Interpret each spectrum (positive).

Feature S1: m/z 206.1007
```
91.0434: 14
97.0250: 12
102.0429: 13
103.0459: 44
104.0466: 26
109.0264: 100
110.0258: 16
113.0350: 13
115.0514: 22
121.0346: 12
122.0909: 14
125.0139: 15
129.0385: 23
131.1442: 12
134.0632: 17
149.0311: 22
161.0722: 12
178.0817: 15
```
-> Unknown. RT = 10.1 min

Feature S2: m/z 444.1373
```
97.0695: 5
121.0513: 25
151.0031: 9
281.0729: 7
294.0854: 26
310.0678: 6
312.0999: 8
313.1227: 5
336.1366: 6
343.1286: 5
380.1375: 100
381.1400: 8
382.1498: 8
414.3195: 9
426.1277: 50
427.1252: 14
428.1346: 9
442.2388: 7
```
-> Losses from the precursor: H2O to 426.1277. RT = 10.4 min

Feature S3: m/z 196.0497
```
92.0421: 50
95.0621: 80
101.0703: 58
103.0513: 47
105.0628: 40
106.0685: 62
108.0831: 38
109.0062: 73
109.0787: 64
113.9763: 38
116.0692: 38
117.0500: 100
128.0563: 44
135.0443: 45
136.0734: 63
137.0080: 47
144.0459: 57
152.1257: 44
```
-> Fragments with one fitting formula: 116.0692 C5H10NO2+, 101.0703 C4H9N2O+. RT = 10.5 min

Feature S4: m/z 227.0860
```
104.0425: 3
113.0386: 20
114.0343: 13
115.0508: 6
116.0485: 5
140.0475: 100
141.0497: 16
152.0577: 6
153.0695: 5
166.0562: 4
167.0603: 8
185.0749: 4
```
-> Ranked ion formulas (unconfirmed): C10H15N2O2S+ 0.17. RT = 10.5 min

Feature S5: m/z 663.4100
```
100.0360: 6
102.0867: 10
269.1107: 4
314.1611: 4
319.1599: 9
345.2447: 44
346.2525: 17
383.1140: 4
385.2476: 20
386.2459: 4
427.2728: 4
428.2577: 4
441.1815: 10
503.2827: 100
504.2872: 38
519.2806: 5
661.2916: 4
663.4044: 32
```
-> Best ion formula, uncertain: C33H55N6O8+. RT = 10.5 min.
Peaks: 319.1599 = C12H23N4O6+; 346.2525 = C25H32N+; 383.1140 = C15H19N4O8+; 385.2476 = C23H33N2O3+; 663.4044 = C33H55N6O8+ precursor

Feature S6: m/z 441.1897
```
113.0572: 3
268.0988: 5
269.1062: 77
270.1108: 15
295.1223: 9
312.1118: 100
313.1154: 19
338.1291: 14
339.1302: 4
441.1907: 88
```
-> Not annotated. RT = 10.6 min

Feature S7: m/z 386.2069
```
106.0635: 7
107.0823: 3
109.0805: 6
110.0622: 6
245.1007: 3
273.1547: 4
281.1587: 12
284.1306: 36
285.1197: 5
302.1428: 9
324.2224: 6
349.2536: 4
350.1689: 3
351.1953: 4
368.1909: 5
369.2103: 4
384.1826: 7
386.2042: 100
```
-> No confident match or formula. RT = 10.7 min

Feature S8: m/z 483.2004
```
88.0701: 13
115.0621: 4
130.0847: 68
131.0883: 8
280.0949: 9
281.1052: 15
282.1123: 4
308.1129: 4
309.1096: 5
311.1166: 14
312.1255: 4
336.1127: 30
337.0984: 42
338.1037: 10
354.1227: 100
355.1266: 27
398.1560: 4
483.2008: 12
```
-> [M+H]+ of C28H26N4O4; a weak lead is 7-Hydroxystaurosporine, CNC1CC2OC(C)(C1OC)n1c3ccccc3c3c4c(c5c6ccccc6n2c5c31)C(=O)NC4O or something close to it. Likely class: Indoles and derivatives. RT = 10.7 min.
Peaks: 130.0847 = C6H12NO2+; 280.0949 = C17H14NO3+; 282.1123 = C17H16NO3+; 311.1166 = C21H15N2O+; 336.1127 = C22H14N3O+; 483.2008 = C28H27N4O4+ precursor
Candidates for C28H26N4O4 [M+H]+, with the chance of each: 7-Hydroxystaurosporine, CNC1CC2OC(C)(C1OC)n1c3ccccc3c3c4c(c5c6ccccc6n2c5c31)C(=O)NC4O (18%); 5'-Hydroxy-staurosporine, CNC1C(O)C2OC(C)(C1OC)n1c3ccccc3c3c4c(c5c6ccccc6n2c5c31)C(=O)NC4 (8%); CNC1CC2OC(C)(C1CO)n1c3ccccc3c3c4c(c5c6ccccc6n2c5c31)C(=O)NC4O (3%); CNC1CC2OC(C)(C1OC)n1c3ccc(O)cc3c3c4c(c5c6ccccc6n2c5c31)C(=O)NC4 (3%); something else (68%)

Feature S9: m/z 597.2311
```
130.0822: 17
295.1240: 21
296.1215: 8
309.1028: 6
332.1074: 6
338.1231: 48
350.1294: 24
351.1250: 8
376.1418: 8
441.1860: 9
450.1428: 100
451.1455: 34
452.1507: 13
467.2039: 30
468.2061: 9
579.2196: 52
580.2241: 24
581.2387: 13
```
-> Losses from the precursor: H2O to 579.2196. RT = 10.8 min

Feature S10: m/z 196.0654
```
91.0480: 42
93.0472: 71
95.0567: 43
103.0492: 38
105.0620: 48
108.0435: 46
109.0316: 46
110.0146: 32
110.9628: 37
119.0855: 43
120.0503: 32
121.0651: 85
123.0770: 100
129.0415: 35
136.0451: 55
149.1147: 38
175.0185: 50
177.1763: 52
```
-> Tentatively Triapine, NC(=S)NN=Cc1ncccc1N (C7H9N5S, [M+H]+). Much of the strong signal is not assigned to this ion. RT = 11.3 min

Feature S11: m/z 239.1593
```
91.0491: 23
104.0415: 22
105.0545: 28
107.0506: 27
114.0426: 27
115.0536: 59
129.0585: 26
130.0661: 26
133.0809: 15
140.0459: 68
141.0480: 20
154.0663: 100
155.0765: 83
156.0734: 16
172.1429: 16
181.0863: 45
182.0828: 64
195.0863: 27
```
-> Unknown. RT = 11.3 min

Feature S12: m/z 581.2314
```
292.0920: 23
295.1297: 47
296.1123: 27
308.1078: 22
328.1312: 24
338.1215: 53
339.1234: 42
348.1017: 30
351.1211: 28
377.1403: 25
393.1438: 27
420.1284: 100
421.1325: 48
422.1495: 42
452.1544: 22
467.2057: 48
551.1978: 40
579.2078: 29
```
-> Ranked ion formulas (unconfirmed): C26H37N4O9S+ 0.15. RT = 11.3 min

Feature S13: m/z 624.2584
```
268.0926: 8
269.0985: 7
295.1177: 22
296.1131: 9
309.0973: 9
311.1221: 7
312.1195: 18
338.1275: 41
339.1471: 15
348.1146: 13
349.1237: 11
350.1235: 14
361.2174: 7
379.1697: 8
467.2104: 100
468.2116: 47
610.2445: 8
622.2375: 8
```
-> Ranked ion formulas (unconfirmed): C37H38NO8+ 0.13. RT = 11.3 min

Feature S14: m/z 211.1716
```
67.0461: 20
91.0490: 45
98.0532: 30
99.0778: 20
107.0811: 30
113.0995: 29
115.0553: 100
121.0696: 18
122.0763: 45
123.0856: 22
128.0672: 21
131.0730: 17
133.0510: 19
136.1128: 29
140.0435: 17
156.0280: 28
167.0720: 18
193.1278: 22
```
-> No annotation. RT = 11.3 min

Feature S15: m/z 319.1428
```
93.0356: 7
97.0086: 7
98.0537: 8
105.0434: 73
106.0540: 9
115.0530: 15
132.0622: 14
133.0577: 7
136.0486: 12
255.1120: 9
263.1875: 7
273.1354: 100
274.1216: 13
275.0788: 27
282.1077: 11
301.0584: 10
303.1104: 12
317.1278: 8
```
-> Losses from the precursor: CH3NO to 274.1216, CH2O2 to 273.1354. Ranked ion formulas (unconfirmed): C12H23N4O4S+ 0.09. RT = 11.4 min

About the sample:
Sample origin: Bacillus subtilis
MS platform: micrOTOF-Q II
Insecticidal activity class: A
Extract: ethyl acetate
Material: bacterial culture extract
Method: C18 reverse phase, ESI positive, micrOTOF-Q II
Medium: A1 liquid medium
Data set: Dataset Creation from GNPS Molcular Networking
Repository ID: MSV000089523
